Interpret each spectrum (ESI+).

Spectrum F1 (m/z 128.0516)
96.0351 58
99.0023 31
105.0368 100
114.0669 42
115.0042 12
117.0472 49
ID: Ion formula probably C6H10NS+. A better scan would help confirm this. Some main peaks are unassigned, so the spectrum may be mixed. RT = 54 s

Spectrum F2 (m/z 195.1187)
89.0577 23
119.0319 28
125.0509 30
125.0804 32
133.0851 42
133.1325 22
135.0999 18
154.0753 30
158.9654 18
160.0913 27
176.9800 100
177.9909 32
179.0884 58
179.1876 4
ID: No annotation. RT = 53 s

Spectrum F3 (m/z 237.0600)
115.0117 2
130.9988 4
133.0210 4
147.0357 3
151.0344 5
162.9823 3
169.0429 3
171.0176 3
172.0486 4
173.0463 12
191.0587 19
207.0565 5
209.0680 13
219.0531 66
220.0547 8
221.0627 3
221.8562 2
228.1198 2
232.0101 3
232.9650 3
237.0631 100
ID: Candidate ion formulas, none certain: C9H9N4O4+ (47% of fragment height). RT = 47 s

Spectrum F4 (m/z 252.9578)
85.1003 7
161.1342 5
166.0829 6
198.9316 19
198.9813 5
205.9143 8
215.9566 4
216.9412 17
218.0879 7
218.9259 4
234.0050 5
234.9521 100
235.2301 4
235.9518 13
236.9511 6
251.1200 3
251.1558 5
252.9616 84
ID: Reads as inorganic or metal-containing ion. (p = 0.80). RT = 67 s

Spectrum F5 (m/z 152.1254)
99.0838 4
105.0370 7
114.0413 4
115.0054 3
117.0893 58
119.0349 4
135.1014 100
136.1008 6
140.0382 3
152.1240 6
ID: Neutral losses: H2O + NH3 to 117.0893. RT = 54 s

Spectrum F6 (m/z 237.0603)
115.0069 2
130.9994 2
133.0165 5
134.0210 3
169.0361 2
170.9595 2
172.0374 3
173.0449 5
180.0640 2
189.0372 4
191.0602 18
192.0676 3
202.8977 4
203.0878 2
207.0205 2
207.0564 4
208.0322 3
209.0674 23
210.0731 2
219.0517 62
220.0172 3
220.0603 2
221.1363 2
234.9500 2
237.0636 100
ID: Neutral losses: H2O to 219.0517, CO to 209.0674. Candidate ion formulas, none certain: C8H13O8+ (46% of fragment height); C9H9N4O4+ (47% of fragment height). Top candidate: [M+H]+ of C8H12O8. If C8H13O8+: main product ions: 219.0517 C8H11O7+, 209.0674 C7H13O7+, 173.0449 C7H9O5+, 130.9994 C4H3O5+. RT = 50 s

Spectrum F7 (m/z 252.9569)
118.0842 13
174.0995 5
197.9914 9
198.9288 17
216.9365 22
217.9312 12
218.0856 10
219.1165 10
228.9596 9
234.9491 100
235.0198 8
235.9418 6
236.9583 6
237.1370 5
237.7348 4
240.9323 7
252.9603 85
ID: Reads as inorganic or metal-containing ion. A better scan would help confirm this. (p = 0.74). RT = 71 s

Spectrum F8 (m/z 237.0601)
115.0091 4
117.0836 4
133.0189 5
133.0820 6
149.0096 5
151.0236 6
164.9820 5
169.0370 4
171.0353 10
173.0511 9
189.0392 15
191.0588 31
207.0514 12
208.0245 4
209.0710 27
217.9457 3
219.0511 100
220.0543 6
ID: Neutral losses: H2O to 219.0511, CH2O to 207.0514. Candidate ion formulas, none certain: C9H9N4O4+ (52% of fragment height). RT = 48 s

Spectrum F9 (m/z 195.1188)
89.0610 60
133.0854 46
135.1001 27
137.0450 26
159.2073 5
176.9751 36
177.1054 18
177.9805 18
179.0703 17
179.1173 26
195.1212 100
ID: By mass alone: 89.0610 C4H9O2+. RT = 54 s

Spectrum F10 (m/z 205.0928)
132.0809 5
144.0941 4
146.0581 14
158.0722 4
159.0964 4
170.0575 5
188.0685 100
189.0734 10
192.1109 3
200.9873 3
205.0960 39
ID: Candidate ion formulas, none certain: C9H14N2NaO2+ (63% of fragment height). RT = 66 s

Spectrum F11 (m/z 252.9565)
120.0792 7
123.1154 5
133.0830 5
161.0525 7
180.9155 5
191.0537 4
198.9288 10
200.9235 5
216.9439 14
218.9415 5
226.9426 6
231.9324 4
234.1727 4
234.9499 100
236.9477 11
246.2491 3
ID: Reads as inorganic or metal-containing ion. (p = 0.80). RT = 65 s

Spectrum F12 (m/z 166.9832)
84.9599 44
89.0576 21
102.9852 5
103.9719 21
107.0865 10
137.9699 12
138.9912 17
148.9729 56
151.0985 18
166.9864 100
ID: Reads as inorganic or metal-containing ion. A better scan would help confirm this. (p = 0.71). RT = 73 s

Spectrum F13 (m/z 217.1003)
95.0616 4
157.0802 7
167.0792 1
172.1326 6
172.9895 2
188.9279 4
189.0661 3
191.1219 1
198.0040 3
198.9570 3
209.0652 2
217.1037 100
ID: Neutral losses: C2H4O2 to 157.0802. By mass alone: 95.0616 C5H7N2+. RT = 75 s

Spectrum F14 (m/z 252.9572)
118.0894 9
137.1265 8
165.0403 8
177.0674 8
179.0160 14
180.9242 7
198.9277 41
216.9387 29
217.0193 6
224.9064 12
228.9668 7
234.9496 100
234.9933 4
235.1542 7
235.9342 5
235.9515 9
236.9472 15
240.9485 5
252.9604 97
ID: Reads as inorganic or metal-containing ion. (p = 0.80). RT = 68 s

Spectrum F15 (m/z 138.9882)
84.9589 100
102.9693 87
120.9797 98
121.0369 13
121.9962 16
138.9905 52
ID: Reads as inorganic or metal-containing ion. A better scan would help confirm this. (p = 0.77). RT = 74 s

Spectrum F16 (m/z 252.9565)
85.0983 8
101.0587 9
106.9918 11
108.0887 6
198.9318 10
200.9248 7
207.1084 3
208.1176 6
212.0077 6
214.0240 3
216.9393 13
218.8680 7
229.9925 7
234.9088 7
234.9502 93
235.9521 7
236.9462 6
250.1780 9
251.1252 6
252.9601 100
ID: Reads as inorganic or metal-containing ion. (p = 0.80). RT = 72 s

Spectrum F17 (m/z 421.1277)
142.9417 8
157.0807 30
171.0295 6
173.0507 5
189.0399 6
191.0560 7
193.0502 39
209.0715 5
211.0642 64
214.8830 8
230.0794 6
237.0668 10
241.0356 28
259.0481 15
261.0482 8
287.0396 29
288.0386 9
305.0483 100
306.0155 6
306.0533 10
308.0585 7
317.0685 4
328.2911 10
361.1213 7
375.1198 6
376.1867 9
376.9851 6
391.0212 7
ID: Candidate ion formulas, none certain: C16H25N2O9S+ (82% of fragment height). RT = 57 s

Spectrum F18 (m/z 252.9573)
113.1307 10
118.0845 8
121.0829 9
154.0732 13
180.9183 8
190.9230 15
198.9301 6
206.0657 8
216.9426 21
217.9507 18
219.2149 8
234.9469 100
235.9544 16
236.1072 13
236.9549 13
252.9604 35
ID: Reads as inorganic or metal-containing ion. A better scan would help confirm this. (p = 0.70). RT = 64 s

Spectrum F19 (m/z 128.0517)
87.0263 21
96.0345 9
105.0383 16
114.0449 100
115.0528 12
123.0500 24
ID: Ion formula probably C6H10NS+. A better scan would help confirm this. Some main peaks are unassigned, so the spectrum may be mixed. RT = 53 s

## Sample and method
Organism or sample type: Homo sapiens
Instrument: maXis
Preparation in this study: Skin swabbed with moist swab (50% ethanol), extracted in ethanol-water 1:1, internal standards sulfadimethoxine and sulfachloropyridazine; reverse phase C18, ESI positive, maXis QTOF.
Sample metadata: extract: ethanol-water 1:1; method: C18 reverse phase, ESI positive, maXis; clinical group: healthy; material: facial skin swab
Title: Shiseido skin samples
